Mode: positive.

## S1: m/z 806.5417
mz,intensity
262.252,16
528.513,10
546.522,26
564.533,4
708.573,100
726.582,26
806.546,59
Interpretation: Ion formula C42H80NO11S+; adduct and structure open. It comes off at 5.0 min.

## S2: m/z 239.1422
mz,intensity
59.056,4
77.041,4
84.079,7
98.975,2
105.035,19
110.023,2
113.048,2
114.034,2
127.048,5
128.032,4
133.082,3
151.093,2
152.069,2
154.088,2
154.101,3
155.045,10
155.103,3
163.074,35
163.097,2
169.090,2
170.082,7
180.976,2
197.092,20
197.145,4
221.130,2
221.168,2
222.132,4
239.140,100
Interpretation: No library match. Formula: undetermined. It comes off at 5.3 min.

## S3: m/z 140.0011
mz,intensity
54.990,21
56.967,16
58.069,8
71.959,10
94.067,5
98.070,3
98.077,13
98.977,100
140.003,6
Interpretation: Reads as inorganic or metal-containing ion. It comes off at 5.0 min.

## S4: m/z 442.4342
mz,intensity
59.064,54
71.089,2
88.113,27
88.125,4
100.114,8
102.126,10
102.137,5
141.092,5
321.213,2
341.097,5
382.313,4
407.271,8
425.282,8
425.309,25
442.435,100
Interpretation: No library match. Formula: undetermined. Small ions: 141.092 C8H13O2+, 88.113 C5H14N+. It comes off at 5.2 min.

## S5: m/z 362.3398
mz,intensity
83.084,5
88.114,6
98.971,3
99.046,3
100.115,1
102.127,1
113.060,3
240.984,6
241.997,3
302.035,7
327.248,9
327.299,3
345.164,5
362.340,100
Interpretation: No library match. Formula: undetermined. Small ions: 102.127 C6H16N+, 83.084 C6H11+. It comes off at 5.4 min.

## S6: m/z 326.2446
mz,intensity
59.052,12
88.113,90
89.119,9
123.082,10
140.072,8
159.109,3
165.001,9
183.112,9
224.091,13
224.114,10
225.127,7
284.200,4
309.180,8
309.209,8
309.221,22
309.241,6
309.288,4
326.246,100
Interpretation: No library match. Ranked ion formulas (unconfirmed): C15H37NO4P+, score 0.24; C17H32N3O3+, score 0.23; C22H32NO+, score 0.21. Precursor loses NH3 to 309.221. Small ions: 140.072 C7H10NO2+, 88.113 C5H14N+. It comes off at 5.1 min.

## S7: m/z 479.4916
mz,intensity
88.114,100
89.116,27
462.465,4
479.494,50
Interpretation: Ion formula C31H63N2O+; adduct and structure open. This scan alone may not settle the call. It comes off at 5.2 min.

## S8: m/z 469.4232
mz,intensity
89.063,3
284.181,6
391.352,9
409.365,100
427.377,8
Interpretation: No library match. Ranked ion formulas (unconfirmed): C29H57O4+, score 0.80. Top candidate: [M+H]+ of C29H56O4. Assuming C29H57O4+: fragment formulas: 427.377 C26H51O4+, 409.365 C26H49O3+. It comes off at 5.1 min.

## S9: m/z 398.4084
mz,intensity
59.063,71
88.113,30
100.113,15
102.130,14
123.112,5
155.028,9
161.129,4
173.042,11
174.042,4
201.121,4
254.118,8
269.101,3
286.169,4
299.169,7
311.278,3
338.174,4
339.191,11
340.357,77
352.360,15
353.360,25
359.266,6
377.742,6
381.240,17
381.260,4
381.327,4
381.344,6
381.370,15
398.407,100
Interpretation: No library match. Formula: undetermined. Small ions: 100.113 C6H14N+, 88.113 C5H14N+. It comes off at 5.3 min.

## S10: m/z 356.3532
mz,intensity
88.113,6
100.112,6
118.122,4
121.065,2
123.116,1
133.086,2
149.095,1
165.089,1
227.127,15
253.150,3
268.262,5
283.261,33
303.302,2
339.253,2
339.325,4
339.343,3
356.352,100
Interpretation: Ion formula probably C22H46NO2+. This scan alone may not settle the call. It comes off at 5.1 min.

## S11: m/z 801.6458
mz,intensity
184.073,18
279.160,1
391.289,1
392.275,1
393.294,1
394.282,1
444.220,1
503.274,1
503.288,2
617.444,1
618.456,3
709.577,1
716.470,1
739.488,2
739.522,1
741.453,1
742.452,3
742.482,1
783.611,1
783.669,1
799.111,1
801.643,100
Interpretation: Ion formula probably C45H90N2O7P+. It comes off at 5.3 min.
Peaks: m/z 184.073 C5H15NO4P+ | m/z 801.643 C45H90N2O7P+ (precursor)

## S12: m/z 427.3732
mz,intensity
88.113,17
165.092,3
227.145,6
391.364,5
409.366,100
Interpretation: Ion formula probably C26H51O4+. This scan alone may not settle the call. It comes off at 5.0 min.
Peaks: m/z 409.366 C26H49O3+ loss of H2O

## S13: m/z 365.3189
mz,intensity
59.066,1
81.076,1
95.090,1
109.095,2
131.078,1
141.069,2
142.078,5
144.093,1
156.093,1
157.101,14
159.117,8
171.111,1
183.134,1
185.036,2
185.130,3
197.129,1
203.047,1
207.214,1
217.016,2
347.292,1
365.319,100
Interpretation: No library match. Ranked ion formulas (unconfirmed): C27H41+, score 0.77. Assuming C27H41+: fragment formulas: 159.117 C12H15+, 157.101 C12H13+, 141.069 C11H9+. It comes off at 5.2 min.

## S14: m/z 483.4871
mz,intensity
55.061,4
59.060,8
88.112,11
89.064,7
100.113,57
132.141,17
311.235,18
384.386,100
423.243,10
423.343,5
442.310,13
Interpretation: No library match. Ranked ion formulas (unconfirmed): C30H63N2O2+, score 0.57. Top candidate: [M+H]+ of C30H62N2O2. Assuming C30H63N2O2+: peaks explained: 384.386 C24H50NO2+, 100.113 C6H14N+, 88.112 C5H14N+, 59.060 C2H7N2+. It comes off at 5.2 min.

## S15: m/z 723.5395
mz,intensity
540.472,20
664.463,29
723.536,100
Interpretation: Tentatively the lipid SM 34:2;O2 (C39H77N2O6P, [M+Na]+). It comes off at 5.4 min.
Peaks: m/z 664.463 C36H68NNaO6P+ loss of C3H9N | m/z 723.536 C39H77N2NaO6P+ (precursor)

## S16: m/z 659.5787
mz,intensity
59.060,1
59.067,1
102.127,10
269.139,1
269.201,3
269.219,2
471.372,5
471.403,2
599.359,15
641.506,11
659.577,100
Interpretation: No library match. Formula: undetermined. Small ions: 102.127 C6H16N+, 59.060 C2H7N2+. It comes off at 5.0 min.

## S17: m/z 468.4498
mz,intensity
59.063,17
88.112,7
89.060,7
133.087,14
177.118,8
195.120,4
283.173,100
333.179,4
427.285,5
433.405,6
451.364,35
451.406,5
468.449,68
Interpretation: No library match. Formula: undetermined. Small ions: 89.060 C4H9O2+, 88.112 C5H14N+. It comes off at 5.1 min.

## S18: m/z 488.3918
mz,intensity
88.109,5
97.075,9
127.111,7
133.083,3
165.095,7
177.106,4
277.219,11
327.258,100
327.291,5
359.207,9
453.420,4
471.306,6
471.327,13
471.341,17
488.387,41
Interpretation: Ion formula C27H54NO6+; adduct and structure open. This scan alone may not settle the call. It comes off at 5.2 min.

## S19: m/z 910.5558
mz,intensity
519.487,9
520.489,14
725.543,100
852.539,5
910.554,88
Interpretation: Ion C52H81NO10P+, likely [M+H]+ of C52H80NO10P; structure open. Class: Glycerophospholipids. This scan alone may not settle the call. It comes off at 5.4 min.
Peaks: m/z 519.487 C31H68O3P+ | m/z 910.554 C52H81NO10P+ (precursor)

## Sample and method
Organism: Mus musculus
Enos background: +/+
Health: diabetic
Genotype: db/db
Material: sciatic nerve
Title: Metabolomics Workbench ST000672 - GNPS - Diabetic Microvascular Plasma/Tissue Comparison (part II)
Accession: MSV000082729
